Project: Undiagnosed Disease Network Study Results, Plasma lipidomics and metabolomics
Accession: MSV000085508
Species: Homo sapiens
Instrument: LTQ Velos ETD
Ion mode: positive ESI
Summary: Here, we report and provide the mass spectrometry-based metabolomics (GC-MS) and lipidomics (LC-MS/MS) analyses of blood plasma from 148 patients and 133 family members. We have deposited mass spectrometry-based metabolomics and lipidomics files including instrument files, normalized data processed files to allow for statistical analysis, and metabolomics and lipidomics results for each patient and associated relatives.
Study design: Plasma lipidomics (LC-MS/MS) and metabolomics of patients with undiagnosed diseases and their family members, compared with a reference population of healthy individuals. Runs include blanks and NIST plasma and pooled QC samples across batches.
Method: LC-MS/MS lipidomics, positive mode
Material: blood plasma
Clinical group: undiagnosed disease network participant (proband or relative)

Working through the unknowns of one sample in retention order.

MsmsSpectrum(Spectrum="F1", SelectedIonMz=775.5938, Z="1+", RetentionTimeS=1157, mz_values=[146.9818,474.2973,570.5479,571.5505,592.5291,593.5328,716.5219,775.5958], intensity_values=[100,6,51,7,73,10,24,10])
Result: Ion formula probably C42H84N2O8P+. This scan alone may not settle the call.
Peak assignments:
775.5958 precursor
716.5219 C39H75NO8P+ loss of C3H9N
592.5291 C37H70NO4+
570.5479 C38H70N2O+•
474.2973 C24H45NO6P+

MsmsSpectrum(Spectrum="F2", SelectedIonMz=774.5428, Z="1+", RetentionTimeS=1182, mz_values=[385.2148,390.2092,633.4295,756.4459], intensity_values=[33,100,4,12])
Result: Ion formula C45H77NO7P+; adduct and structure open. This scan alone may not settle the call.

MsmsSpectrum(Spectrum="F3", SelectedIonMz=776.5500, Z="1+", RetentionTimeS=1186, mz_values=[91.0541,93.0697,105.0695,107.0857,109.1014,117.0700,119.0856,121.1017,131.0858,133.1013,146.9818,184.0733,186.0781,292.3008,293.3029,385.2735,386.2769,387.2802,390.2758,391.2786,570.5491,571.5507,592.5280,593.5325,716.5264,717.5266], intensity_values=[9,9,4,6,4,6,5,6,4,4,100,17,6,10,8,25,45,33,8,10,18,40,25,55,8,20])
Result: Low-mass fragments fit 119.0856 C9H11+, 117.0700 C9H9+, 107.0857 C8H11+, 93.0697 C7H9+, 91.0541 C7H7+. Formula: undetermined. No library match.

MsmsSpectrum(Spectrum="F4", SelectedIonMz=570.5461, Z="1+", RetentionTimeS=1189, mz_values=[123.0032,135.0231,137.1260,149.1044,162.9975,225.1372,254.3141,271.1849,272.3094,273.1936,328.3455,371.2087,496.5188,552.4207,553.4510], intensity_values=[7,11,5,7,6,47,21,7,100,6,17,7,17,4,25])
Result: Ion formula probably C35H72NO4+. This scan alone may not settle the call.

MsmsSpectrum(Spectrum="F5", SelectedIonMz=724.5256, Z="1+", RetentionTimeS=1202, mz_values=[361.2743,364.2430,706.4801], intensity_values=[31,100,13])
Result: Ion formula probably C41H75NO7P+.

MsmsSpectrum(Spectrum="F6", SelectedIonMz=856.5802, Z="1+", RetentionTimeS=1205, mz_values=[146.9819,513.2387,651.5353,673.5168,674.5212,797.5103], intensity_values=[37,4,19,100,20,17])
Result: A weak lead: PC 40:6, C48H84NO8P, [M+Na]+.
Peak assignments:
797.5103 C45H75NaO8P+ loss of C3H9N
651.5353 C43H71O4+
513.2387 C27H39NaO6P+
146.9819 C2H5NaO4P+

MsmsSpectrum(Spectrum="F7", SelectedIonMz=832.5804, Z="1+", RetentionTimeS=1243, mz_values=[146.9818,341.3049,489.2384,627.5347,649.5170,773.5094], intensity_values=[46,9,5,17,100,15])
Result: A weak lead: PC 38:4, C46H84NO8P, [M+Na]+.
Peak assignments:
773.5094 C43H75NaO8P+ loss of C3H9N
627.5347 C41H71O4+
489.2384 C25H39NaO6P+
341.3049 C21H41O3+
146.9818 C2H5NaO4P+

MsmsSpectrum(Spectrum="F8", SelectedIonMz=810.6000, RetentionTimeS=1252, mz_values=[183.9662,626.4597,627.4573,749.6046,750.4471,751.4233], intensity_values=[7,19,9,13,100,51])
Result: Ion formula C46H85NO8P+; adduct and structure open. This scan alone may not settle the call. Some main peaks are unassigned, so the spectrum may be mixed.

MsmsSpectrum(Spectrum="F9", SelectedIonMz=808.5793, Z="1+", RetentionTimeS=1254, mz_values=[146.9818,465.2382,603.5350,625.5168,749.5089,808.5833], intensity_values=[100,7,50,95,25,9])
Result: Ion formula probably C44H84NNaO8P+. Class: Glycerophospholipids.
Peak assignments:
808.5833 precursor
749.5089 C41H75NaO8P+ loss of C3H9N
603.5350 C39H71O4+
465.2382 C23H39NaO6P+
146.9818 C2H5NaO4P+

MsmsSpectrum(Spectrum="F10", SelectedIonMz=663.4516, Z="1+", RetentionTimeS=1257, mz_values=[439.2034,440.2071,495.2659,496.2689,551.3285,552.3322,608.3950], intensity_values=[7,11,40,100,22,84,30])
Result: Likely Tris(2,4-di-tert-butylphenyl)phosphate, CC(C)(C)c1ccc(OP(=O)(Oc2ccc(C(C)(C)C)cc2C(C)(C)C)Oc2ccc(C(C)(C)C)cc2C(C)(C)C)c(C(C)(C)C)c1 (C42H63O4P, [M+H]+).

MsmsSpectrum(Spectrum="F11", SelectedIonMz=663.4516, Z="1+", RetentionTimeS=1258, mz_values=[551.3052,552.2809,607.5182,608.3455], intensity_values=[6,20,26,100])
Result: Ion formula C42H64O4P+; adduct and structure open. This scan alone may not settle the call. Some main peaks are unassigned, so the spectrum may be mixed.

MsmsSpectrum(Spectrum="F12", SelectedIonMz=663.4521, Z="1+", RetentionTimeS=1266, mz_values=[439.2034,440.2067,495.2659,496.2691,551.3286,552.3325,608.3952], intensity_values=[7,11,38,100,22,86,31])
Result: Likely Tris(2,4-di-tert-butylphenyl)phosphate, CC(C)(C)c1ccc(OP(=O)(Oc2ccc(C(C)(C)C)cc2C(C)(C)C)Oc2ccc(C(C)(C)C)cc2C(C)(C)C)c(C(C)(C)C)c1 (C42H63O4P, [M+H]+).

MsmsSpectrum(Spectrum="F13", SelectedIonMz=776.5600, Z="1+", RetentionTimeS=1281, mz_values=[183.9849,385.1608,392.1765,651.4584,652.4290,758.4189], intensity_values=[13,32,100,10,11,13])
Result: Ion formula C45H79NO7P+; adduct and structure open. Class: Glycerophospholipids. This scan alone may not settle the call.

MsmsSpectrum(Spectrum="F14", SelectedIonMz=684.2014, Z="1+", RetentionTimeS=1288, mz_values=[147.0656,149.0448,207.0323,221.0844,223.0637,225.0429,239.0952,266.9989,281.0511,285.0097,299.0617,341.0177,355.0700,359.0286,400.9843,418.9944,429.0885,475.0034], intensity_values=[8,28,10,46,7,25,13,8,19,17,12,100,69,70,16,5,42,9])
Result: Low-mass fragments fit 149.0448 C5H9O5+, 147.0656 C6H11O4+. Formula: undetermined. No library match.

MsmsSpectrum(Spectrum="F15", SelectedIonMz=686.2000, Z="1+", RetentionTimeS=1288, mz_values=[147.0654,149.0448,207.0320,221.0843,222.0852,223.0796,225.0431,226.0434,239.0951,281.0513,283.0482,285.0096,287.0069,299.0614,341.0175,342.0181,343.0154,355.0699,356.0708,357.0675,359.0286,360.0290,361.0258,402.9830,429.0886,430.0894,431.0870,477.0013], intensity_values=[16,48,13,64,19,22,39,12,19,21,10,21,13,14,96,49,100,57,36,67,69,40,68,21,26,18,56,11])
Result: Low-mass fragments fit 149.0448 C5H9O5+, 147.0654 C6H11O4+. Formula: undetermined. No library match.

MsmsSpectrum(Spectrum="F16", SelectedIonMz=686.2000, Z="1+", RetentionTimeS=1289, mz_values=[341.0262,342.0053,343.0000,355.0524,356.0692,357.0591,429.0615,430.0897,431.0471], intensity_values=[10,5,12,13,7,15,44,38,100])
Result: Reads as siloxane background ion. This scan alone may not settle the call.

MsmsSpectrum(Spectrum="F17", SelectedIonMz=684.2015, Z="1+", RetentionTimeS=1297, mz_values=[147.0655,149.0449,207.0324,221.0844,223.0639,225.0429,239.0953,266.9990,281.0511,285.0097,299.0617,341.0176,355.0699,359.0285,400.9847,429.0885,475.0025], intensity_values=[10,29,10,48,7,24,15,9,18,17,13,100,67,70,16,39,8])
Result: Low-mass fragments fit 149.0449 C5H9O5+, 147.0655 C6H11O4+. Formula: undetermined. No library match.

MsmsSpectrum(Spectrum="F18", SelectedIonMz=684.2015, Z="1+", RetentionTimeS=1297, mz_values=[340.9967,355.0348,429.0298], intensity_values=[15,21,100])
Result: Reads as siloxane background ion. This scan alone may not settle the call.

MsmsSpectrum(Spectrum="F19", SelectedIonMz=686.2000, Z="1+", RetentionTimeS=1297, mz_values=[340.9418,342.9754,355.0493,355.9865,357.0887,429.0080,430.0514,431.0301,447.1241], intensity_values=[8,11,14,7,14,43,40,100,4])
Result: Reads as siloxane background ion. This scan alone may not settle the call.
